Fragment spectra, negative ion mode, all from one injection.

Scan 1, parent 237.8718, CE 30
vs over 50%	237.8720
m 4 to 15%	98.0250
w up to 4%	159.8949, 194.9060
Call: Likely inorganic or metal-containing ion. This scan alone may not settle the call. RT 90 s.

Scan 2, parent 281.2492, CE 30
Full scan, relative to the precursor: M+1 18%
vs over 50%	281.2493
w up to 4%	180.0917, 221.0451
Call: The ion is C18H33O2-. This scan alone may not settle the call. RT 90 s.

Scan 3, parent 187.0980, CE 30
vs over 50%	125.0979 [C8H13O- loss of CH2O3], 187.0983 [C9H15O4- (precursor)]
s 15 to 50%	97.9813, 113.9327, 125.0612 [C7H9O2- loss of C2H6O2]
Call: C9H15O4-; most likely C9H16O4 as [M-H]-. No structure assigned. The spectrum may be mixed. RT 91 s.
Chance of each structure for C9H16O4 [M-H]-: Azelaic acid, O=C(O)CCCCCCCC(=O)O, p=0.30 | something else, p=0.70

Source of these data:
Acquired on: Thermo Orbitrap Exploris 120
Group: thermophile
Strain: isolate CR2
Material: sterilized milk culture
Method: negative ion mode
Treatment: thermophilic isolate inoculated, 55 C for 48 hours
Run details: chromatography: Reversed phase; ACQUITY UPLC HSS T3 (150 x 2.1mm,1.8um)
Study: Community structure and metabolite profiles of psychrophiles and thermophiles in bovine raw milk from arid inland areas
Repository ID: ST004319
